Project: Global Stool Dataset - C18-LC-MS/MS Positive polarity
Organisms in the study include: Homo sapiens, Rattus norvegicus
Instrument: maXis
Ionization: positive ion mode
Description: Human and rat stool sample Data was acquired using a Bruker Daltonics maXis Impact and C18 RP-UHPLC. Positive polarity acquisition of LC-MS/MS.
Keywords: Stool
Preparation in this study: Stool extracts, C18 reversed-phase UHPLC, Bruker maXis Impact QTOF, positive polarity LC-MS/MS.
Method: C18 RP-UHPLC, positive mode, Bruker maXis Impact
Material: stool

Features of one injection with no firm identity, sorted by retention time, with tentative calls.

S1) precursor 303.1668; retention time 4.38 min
96.0761 20
103.0578 15
110.0701 29
120.0801 51
124.0747 23
137.0567 15 C6H10NaO2+ loss of C9H14N2O
138.0870 20
142.0818 15
180.1002 100 C8H15NNaO2+ loss of C7H9NO
217.0910 17
227.1173 18
257.1233 16
258.1259 23
285.1251 16
Which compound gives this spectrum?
Best ion formula, uncertain: C15H24N2NaO3+. A better scan would help confirm this.

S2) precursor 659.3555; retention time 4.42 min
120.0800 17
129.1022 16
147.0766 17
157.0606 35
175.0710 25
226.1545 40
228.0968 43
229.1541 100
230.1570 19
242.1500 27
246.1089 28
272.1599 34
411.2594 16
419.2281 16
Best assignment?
Tentative formulas, best first: C40H48N2NaO5+ (score 0.10, explains 100%).

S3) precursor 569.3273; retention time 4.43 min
101.0708 25 C4H9N2O+
120.0824 13
129.1018 17 C6H13N2O+
180.1024 19 C10H14NO2+
183.1131 51 C9H15N2O2+
197.1266 30 C5H17N4O4+
211.1065 35
214.1540 21
228.1326 16
229.1529 14
231.1697 14
311.1704 16
339.1651 100
340.1676 21
What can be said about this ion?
C26H45N6O8+; most likely C26H44N6O8 as [M+H]+. No structure assigned. A better scan would help confirm this.
Possible structures for C26H44N6O8 [M+H]+ (probability): 0.07 CCC(C)C(NC(=O)C(CCC(N)=O)NC(=O)C(NC(=O)C1CCC(=O)N1)C(C)C)C(=O)NC(C(=O)O)C(C)C (in silico); 0.03 CC(C)CC(NC(=O)C(CCC(N)=O)NC(=O)C(NC(=O)C1CCC(=O)N1)C(C)C)C(=O)NC(C(=O)O)C(C)C (in silico); 0.90 none of these

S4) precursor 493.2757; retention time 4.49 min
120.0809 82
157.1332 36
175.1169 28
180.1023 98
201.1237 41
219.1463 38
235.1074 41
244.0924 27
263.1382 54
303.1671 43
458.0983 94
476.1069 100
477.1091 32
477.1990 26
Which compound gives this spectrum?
Not annotated.

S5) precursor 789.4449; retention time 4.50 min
116.0690 3
129.1031 3 C6H13N2O+
133.0880 3
136.0740 3
138.0921 3 C8H12NO+
157.1344 3 C8H17N2O+
173.0906 3
180.1018 4
185.1675 3 C10H21N2O+
229.1544 5
258.1545 3
339.2044 3
786.4145 3
789.4453 100 C38H61N8O10+ precursor
Identity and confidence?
Best ion formula, uncertain: C38H61N8O10+. A better scan would help confirm this.

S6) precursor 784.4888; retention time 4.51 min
120.0797 27
133.0861 100 C6H13O3+
136.0792 27
177.1106 39
213.1237 19
217.0824 22
229.1203 22
229.1524 20
301.1518 21 C11H25O9+
342.1651 21
422.0916 28
767.4612 34 C34H71O18+ loss of NH3
768.4637 21 C33H70NO18+ loss of CH4
784.4868 20
Which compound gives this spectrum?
Best ion formula, uncertain: C34H74NO18+. A better scan would help confirm this.

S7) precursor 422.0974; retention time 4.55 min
120.0807 2
124.0755 2
180.1013 10
208.0958 3
280.1169 3
302.0900 4
358.0815 6 C20H12N3O4+ loss of CH2O2 + H2O
386.0768 100 C21H12N3O5+ loss of 2 H2O
387.0789 24
388.0789 5
404.0868 62 C21H14N3O6+ loss of H2O
405.0886 15
406.0892 2
422.0960 13 C21H16N3O7+ precursor
What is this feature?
Best ion formula, uncertain: C21H16N3O7+.

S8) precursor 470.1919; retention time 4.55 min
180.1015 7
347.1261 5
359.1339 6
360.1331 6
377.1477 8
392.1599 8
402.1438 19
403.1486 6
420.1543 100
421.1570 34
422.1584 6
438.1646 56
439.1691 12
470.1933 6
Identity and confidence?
Likely metal adduct ion.

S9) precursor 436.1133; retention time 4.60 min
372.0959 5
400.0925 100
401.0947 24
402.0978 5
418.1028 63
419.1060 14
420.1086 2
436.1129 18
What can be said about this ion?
Precursor loses H2O to 418.1028, 2 H2O to 400.0925.

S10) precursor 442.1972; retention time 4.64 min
120.0808 19
124.0750 16 C7H10NO+
166.0846 14
180.1001 29
181.0591 16
285.0847 32 C15H13N2O4+ loss of C8H15NO2
299.1038 14 C16H15N2O4+ loss of C7H13NO2
303.0965 20 C15H15N2O5+ loss of C8H13NO
304.1062 21
406.1745 100 C23H24N3O4+ loss of 2 H2O
407.1686 38
424.1852 81 C23H26N3O5+ loss of H2O
425.1838 32
442.1978 83 C23H28N3O6+ precursor
Which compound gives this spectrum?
C23H28N3O6+; most likely C23H27N3O6 as [M+H]+. No structure assigned. A better scan would help confirm this.

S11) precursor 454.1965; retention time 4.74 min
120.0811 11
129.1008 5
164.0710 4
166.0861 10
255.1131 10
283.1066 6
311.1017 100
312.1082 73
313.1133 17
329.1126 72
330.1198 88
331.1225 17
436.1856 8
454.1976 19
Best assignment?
No confident match or formula.

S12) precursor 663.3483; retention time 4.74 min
136.0759 26 C8H10NO+
143.1167 9
171.1490 13 C9H19N2O+
180.1032 9 C10H14NO2+
188.0702 8 C11H10NO2+
199.1426 23
205.0966 13 C11H13N2O2+
215.1393 13 C10H19N2O3+
299.1717 12
302.1485 100
303.1513 24
415.2545 9
465.2115 16
466.2159 9
Identity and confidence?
[M+H]+ of C35H46N6O7; probably Tynorphin, CC(C)C(N)C(=O)NC(C(=O)NC(Cc1ccc(O)cc1)C(=O)N1CCCC1C(=O)NC(Cc1c[nH]c2ccccc12)C(=O)O)C(C)C or a near isomer. Likely class: Polypeptides.
Possible structures for C35H46N6O7 [M+H]+ (probability): 0.71 Tynorphin, CC(C)C(N)C(=O)NC(C(=O)NC(Cc1ccc(O)cc1)C(=O)N1CCCC1C(=O)NC(Cc1c[nH]c2ccccc12)C(=O)O)C(C)C; 0.29 none of these

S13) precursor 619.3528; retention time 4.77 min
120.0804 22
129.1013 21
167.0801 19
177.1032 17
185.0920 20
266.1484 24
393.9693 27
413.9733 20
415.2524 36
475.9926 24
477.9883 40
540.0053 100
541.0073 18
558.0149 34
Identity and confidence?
Best ion formula, uncertain: C30H47N6O8+. A better scan would help confirm this. Some main peaks are unassigned, so the spectrum may be mixed.

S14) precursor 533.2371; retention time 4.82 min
147.0794 24 C10H11O+
161.0595 100 C10H9O2+
171.1158 26 C13H15+
173.0950 26 C12H13O+
187.0758 26 C12H11O2+
215.1045 30
225.0930 32 C15H13O2+
227.1062 26 C15H15O2+
237.1279 35 C17H17O+
263.1433 24 C19H19O+
345.0847 25 C14H17O10+ loss of C14H20
367.1901 32 C23H27O4+ loss of C5H10O6
369.2062 27 C23H29O4+ loss of C5H8O6
409.2015 29 C25H29O5+ loss of C3H8O5
Best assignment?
C28H37O10+; most likely C28H36O10 as [M+H]+. No structure assigned. A better scan would help confirm this.
Possible structures for C28H36O10 [M+H]+ (probability): 0.39 Nomilinic acid, CC(=O)OC(CC(=O)O)C1(C)C(C(C)(C)O)CC(=O)C2(C)C1CCC1(C)C(c3ccoc3)OC(=O)C3OC312; 0.05 CC(=O)OC(C)(C)C1C(=O)CC2(C)C(CCC3(C)C(c4ccoc4)OC(=O)C4OC432)C1(C)C(O)CC(=O)O; 0.04 CC(=O)OC1CC2C(C)(C)OC(=O)CC(O)C2(C)C2C(O)CC3(C)C(c4ccoc4)OC(=O)C4OC43C12C; 0.52 none of these

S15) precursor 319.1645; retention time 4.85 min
106.0634 13
120.0789 7
134.0598 14 C8H8NO+ loss of C9H15NO3
135.0693 10
148.0756 100 C9H10NO+ loss of C8H13NO3
149.0809 15
166.0855 54 C9H12NO2+ loss of C8H11NO2
176.0710 14 C10H10NO2+ loss of C7H13NO2
178.0846 7
190.0903 6
194.0801 50 C10H12NO3+ loss of C7H11NO
195.0853 6
259.1414 8
301.1542 8 C17H21N2O3+ loss of H2O
What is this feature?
C17H23N2O4+; most likely C17H22N2O4 as [M+H]+. No structure assigned.

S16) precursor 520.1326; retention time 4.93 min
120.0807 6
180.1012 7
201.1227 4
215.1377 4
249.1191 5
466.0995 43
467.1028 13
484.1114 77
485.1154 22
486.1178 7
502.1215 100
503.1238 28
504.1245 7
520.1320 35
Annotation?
Precursor loses H2O to 502.1215, 2 H2O to 484.1114, 3 H2O to 466.0995.

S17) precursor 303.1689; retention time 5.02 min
120.0820 16
121.0853 15 C5H13O3+ loss of C12H10N2
124.0744 28 C7H10NO+ loss of C10H13NO2
136.1121 19 C9H14N+ loss of C8H9NO3
138.0886 21
140.0312 17
180.1027 100 C10H14NO2+ loss of C7H9NO
181.1046 33
213.0943 17
214.0881 13 C13H12NO2+ loss of C4H11NO
217.0835 17
219.1031 13 C13H15O3+ loss of C4H8N2
227.1181 13 C14H15N2O+ loss of C3H8O2
258.1105 14 C15H16NO3+ loss of C2H7N
Best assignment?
Best ion formula, uncertain: C17H23N2O3+. A better scan would help confirm this.

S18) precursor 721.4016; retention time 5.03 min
120.0808 16
133.0855 62
177.1119 45
261.1284 22 C19H17O+
305.1557 18 C21H21O2+
349.1834 20
393.2086 20
437.2344 25
481.2630 19
569.3205 17
718.3804 100
718.8834 69
719.3843 60
719.8849 20
What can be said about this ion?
Best ion formula, uncertain: C43H53N4O6+. A better scan would help confirm this.

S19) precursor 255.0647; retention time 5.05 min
121.0664 7
134.0377 8
137.0230 30 C7H5O3+ loss of C8H6O
137.0475 7
141.0690 8 C11H9+ loss of C4H2O4
152.0630 14
153.0732 10
181.0643 31 C13H9O+ loss of C2H2O3
199.0741 43 C13H11O2+ loss of C2O2
210.0901 7
227.0695 19 C14H11O3+ loss of CO
228.0809 8
237.0547 14 C15H9O3+ loss of H2O
255.0655 100 C15H11O4+ precursor
Best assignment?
Best ion formula, uncertain: C15H11O4+.
Possible structures for C15H10O4 [M+H]+ (probability): 0.28 Daidzein, O=c1c(-c2ccc(O)cc2)coc2cc(O)ccc12; 0.12 Hispidol, O=C1C(=Cc2ccc(O)cc2)Oc2cc(O)ccc21; 0.60 none of these

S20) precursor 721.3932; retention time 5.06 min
133.0861 27
137.0609 7 C8H9O2+
177.1117 15
261.1304 7 C19H17O+
349.1815 7 C23H25O3+
393.2117 12
437.2346 14
481.2614 12
525.2859 7
569.3143 7
718.3788 28
718.8827 18
719.3836 19
721.3901 100
Which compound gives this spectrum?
Best ion formula, uncertain: C43H53N4O6+. A better scan would help confirm this.

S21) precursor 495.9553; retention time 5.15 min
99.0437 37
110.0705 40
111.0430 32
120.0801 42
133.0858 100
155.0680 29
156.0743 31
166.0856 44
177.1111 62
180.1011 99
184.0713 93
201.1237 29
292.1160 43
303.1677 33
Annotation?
Not annotated.

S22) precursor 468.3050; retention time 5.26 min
95.0606 6 C5H7N2+
109.0983 6
110.0700 37 C5H8N3+
112.0862 6 C5H10N3+
156.0777 26 C6H10N3O2+
157.0789 6
159.0918 7 C10H11N2+
166.0906 6
180.1012 34 C10H14NO2+
343.1292 6
422.2997 29 C23H40N3O4+ loss of CH2O2
423.2989 9
424.3143 6 C23H42N3O4+ loss of CO2
468.3042 100 C24H42N3O6+ precursor
What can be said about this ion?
C24H42N3O6+; most likely C24H41N3O6 as [M+H]+. No structure assigned. A better scan would help confirm this.

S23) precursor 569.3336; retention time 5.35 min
111.0440 32 C6H7O2+
124.0765 22 C7H10NO+
129.1013 26
133.0855 100 C6H13O3+
134.0871 22
177.1116 63
180.1014 72 C10H14NO2+
224.1048 22 C10H14N3O3+
242.1119 51
327.2044 44
355.1978 80
393.2079 22
454.2696 22 C21H36N5O6+ loss of C5H9NO2
481.2667 32 C23H37N4O7+ loss of C3H8N2O
What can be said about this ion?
Best ion formula, uncertain: C26H45N6O8+. The call may need more than this one scan.

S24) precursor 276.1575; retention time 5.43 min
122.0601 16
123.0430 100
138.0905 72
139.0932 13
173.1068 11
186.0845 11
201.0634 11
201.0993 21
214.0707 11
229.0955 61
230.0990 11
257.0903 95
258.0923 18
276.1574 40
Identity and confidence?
Ion formula C16H22NO3+; adduct and structure open. A better scan would help confirm this.

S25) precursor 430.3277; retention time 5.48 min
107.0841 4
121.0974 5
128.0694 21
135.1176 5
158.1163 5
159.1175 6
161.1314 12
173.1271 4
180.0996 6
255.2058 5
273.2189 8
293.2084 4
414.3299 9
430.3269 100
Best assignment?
Not annotated.

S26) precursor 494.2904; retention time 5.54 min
129.1081 2
130.0650 4
180.0994 4
396.3241 51
397.3284 16
414.3348 100 C27H44NO2+ loss of SO3
415.3381 32
416.3402 5
494.2904 16
Annotation?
C27H44NO5S+; most likely C27H43NO5S as [M+H]+. No structure assigned. A better scan would help confirm this.

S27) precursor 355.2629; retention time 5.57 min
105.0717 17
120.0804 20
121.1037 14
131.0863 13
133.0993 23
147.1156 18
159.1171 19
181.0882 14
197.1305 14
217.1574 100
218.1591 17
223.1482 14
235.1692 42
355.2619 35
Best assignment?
Tentative formulas, best first: C19H35N2O4+ (score 0.36, explains 91%).

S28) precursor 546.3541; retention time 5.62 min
110.0705 3
156.0763 10 C6H10N3O2+
189.0543 25 C11H9O3+
190.0563 3
274.1435 100
275.1468 17
492.3192 3
528.3404 3
546.3538 7 C30H48N3O6+ precursor
Which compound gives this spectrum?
[M+H]+ of C30H47N3O6; probably His-CA, CC(CCC(=O)NC(Cc1cnc[nH]1)C(=O)O)C1CCC2C3C(O)CC4CC(O)CCC4(C)C3CC(O)C12C or a near isomer. A better scan would help confirm this.
Possible structures for C30H47N3O6 [M+H]+ (probability): 0.23 CC(CCC(=O)O)C1CCC2C3C(O)CC4CC(NC(Cc5cnc[nH]5)C(=O)O)CCC4(C)C3CC(O)C12C; 0.20 His-CA, CC(CCC(=O)NC(Cc1cnc[nH]1)C(=O)O)C1CCC2C3C(O)CC4CC(O)CCC4(C)C3CC(O)C12C; 0.04 CC(CCC(=O)c1ncc(CC(N)C(=O)O)[nH]1)C1CCC2C3C(O)CC4CC(O)CCC4(C)C3CC(O)C12C; 0.53 none of these

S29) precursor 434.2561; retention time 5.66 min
105.0715 32 C8H9+
121.0610 30
135.1179 66 C10H15+
149.1315 31 C11H17+
161.1312 26 C12H17+
165.1263 31 C11H17O+
175.1491 28 C13H19+
180.1016 31 C10H14NO2+
187.0768 31 C12H11O2+
204.1040 71 C12H14NO2+
277.2168 100 C18H29O2+ loss of C6H7NO4
278.2180 43
295.2253 49 C18H31O3+ loss of C6H5NO3
398.2325 33 C24H32NO4+ loss of 2 H2O
What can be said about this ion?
Best ion formula, uncertain: C24H36NO6+.
